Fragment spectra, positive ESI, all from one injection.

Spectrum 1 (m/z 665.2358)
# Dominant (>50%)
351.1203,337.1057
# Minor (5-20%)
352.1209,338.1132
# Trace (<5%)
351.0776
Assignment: Ranked ion formulas (unconfirmed): C32H42O13P+, score 0.09. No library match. Observed at 4.4 min.

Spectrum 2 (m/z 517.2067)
# Dominant (>50%)
149.0575 [C9H9O2+]
# Major (20-50%)
193.0843 [C11H13O3+],307.1178 [C16H19O6+]
# Minor (5-20%)
351.1431 [C18H23O7+],105.0303,515.3701,150.0586,83.0803,514.2956,515.2527
# Trace (<5%)
151.0690,515.3036,337.1058,456.7756,514.3437,107.0802,305.1393,503.3295,234.1718,461.3044,501.2798,194.0919,349.6530,161.1230,281.2103,359.1872
Assignment: Best ion formula, uncertain: C27H33O10+. Observed at 4.4 min.
Chance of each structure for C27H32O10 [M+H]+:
  O=C(CCCC(=O)OCCOCCOC(=O)c1ccccc1)OCCOCCOC(=O)c1ccccc1 (in silico): 0.17
  none of these: 0.83

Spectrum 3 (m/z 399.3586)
# Dominant (>50%)
296.2953 [C19H38NO+]
# Minor (5-20%)
399.3586 [precursor],297.2986
Assignment: Likely pendecamaine, CCCCCCCCCCCCCCCC(=O)NCCC[N+](C)(C)CC(=O)[O-] or a close isomer (C23H46N2O3, [M+H]+). Likely class: Carboxylic acids and derivatives. Observed at 4.4 min.
Chance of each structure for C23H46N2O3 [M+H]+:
  pendecamaine, CCCCCCCCCCCCCCCC(=O)NCCC[N+](C)(C)CC(=O)[O-]: 0.80
  none of these: 0.20

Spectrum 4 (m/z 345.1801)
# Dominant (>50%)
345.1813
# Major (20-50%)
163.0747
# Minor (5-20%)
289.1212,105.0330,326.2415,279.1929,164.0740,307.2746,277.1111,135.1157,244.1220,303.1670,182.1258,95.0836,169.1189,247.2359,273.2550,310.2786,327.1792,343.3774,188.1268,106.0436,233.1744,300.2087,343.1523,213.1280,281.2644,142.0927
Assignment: Best ion formula, uncertain: C19H25N2O4+. Observed at 4.4 min.

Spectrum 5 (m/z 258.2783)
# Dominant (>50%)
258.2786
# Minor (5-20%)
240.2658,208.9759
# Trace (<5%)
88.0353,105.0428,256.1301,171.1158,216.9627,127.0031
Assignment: Best ion formula, uncertain: C16H36NO+. This scan alone may not settle the call. Observed at 4.4 min.

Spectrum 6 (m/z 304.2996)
# Dominant (>50%)
304.3009 [precursor]
# Minor (5-20%)
212.2380 [C14H30N+ loss of C7H8]
# Trace (<5%)
213.2384,91.0494,211.2073,280.1269,147.1184,197.9551,204.1832,269.2570,101.0553,264.1611,151.0686,225.8905,81.0612,89.0112,253.1923,259.1281,285.3022,169.1183,299.1512
Assignment: Composition C21H38N+; not identified further. Likely class: Benzene and substituted derivatives. This scan alone may not settle the call. Observed at 4.5 min.

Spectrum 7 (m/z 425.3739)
# Dominant (>50%)
322.3111 [C21H40NO+]
# Minor (5-20%)
323.3148,425.3730 [precursor]
# Trace (<5%)
265.2545
Assignment: Tentatively CCCCCCCCC=CCCCCCCCC(=O)NCCC[N+](C)(C)CC(=O)[O-] or a related isomer (C25H48N2O3, [M+H]+). Observed at 4.5 min.
Chance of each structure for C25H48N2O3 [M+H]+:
  CCCCCCCCC=CCCCCCCCC(=O)NCCC[N+](C)(C)CC(=O)[O-]: 0.68
  none of these: 0.32

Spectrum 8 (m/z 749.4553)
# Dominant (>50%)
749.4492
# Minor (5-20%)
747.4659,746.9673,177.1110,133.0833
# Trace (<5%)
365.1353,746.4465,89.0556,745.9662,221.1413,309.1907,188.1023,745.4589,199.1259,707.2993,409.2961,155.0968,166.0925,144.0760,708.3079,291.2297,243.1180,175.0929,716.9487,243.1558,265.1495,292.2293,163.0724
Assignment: Best ion formula, uncertain: C34H69O17+. Observed at 4.6 min.

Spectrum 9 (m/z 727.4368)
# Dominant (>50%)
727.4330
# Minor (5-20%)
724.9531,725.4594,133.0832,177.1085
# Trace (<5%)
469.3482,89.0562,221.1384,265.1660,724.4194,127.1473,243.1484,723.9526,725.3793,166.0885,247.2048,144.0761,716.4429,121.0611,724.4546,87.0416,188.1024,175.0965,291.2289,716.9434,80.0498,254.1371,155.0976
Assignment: By mass alone: 127.1473 C9H19+, 80.0498 C5H6N+. No formula scored well. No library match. Observed at 4.6 min.

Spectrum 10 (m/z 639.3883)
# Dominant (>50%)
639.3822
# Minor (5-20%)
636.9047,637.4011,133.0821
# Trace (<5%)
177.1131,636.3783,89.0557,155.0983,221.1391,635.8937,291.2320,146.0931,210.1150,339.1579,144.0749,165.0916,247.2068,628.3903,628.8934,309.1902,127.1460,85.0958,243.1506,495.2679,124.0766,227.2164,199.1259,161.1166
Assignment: By mass alone: 127.1460 C9H19+, 124.0766 C7H10NO+. No formula scored well. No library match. Observed at 4.6 min.

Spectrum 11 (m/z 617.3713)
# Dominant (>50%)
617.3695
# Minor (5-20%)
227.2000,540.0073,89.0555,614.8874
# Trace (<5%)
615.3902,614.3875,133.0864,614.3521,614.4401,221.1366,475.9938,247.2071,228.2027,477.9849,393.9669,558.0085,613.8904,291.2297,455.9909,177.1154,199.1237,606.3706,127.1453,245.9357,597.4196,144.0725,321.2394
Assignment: Best ion formula, uncertain: C28H57O14+. This scan alone may not settle the call. Observed at 4.7 min.

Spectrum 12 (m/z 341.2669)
# Dominant (>50%)
341.2655 [precursor]
# Minor (5-20%)
163.0746 [C10H11O2+]
# Trace (<5%)
339.1127,277.2176,141.1253 [C9H17O+],195.1432,323.2626,279.2358,296.2914,241.1821,249.2230,173.1145 [C9H17O3+],307.2595,298.2898,149.0962 [C10H13O+],149.1268,121.0981,155.1044 [C9H15O2+],253.1160,275.1947,292.1927,295.2291,137.0870,149.1422,217.1983,211.1722,272.1483,135.1106
Assignment: Best ion formula, uncertain: C20H37O4+. Another ion of the same compound would help confirm this. Observed at 4.8 min.

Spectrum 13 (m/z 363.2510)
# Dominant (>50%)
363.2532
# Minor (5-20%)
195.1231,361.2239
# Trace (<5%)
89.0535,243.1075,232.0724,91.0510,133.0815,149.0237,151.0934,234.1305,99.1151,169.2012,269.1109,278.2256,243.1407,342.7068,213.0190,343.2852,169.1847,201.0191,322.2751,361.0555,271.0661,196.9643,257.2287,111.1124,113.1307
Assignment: By mass alone: 113.1307 C8H17+, 99.1151 C7H15+. No formula scored well. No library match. Observed at 4.8 min.

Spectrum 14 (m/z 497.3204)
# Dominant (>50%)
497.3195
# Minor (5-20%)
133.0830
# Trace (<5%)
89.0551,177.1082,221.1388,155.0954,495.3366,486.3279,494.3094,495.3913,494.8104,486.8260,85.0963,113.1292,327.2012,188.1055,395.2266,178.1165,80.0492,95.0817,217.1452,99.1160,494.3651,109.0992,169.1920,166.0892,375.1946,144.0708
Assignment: By mass alone: 99.1160 C7H15+, 80.0492 C5H6N+. No formula scored well. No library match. Observed at 4.8 min.

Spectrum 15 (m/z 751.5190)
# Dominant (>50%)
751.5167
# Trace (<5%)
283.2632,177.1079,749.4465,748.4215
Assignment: Best ion formula, uncertain: C37H76NaO13+. Another ion of the same compound would help confirm this. Observed at 4.8 min.

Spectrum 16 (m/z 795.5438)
# Dominant (>50%)
795.5430 [precursor]
# Minor (5-20%)
283.2643 [C18H35O2+],133.0837 [C6H13O3+]
# Trace (<5%)
177.1114 [C8H17O4+],284.2703,146.0925,89.0561,221.1395,254.1471,210.1163,791.5852,265.1667,144.0742,792.5959,188.1001,102.0654,175.0945 [C8H15O4+],124.0801,87.0393,792.4473,791.4896,243.1545 [C11H24NaO4+],155.1004,793.5226,232.1278,117.0903 [C6H13O2+],793.4743,199.1259
Assignment: Best ion formula, uncertain: C39H80NaO14+. Another ion of the same compound would help confirm this. Observed at 4.8 min.

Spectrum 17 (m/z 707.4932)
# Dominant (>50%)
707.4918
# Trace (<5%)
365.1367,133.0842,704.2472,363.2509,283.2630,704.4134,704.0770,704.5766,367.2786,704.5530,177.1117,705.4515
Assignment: Best ion formula, uncertain: C35H72NaO12+. Another ion of the same compound would help confirm this. Observed at 4.8 min.

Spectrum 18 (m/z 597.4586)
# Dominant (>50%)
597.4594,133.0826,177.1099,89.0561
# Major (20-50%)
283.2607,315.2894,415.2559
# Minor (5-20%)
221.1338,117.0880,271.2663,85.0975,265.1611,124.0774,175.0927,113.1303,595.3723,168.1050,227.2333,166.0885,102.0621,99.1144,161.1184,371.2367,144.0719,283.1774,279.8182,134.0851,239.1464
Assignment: Ion C31H65O10+, likely [M+H]+ of C31H64O10; structure open. Observed at 4.9 min.

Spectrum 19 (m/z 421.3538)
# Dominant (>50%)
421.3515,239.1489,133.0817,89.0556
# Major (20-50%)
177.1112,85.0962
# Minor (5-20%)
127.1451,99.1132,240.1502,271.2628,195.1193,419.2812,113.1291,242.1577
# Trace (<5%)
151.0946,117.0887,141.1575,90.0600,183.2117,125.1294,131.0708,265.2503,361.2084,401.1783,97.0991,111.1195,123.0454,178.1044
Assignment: Composition C23H49O6+; not identified further. This scan alone may not settle the call. Observed at 4.9 min.

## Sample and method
Organism: Homo sapiens
MS platform: maXis
Material: skin
Clinical group: healthy
Dataset: DrugMetabolism
Accession: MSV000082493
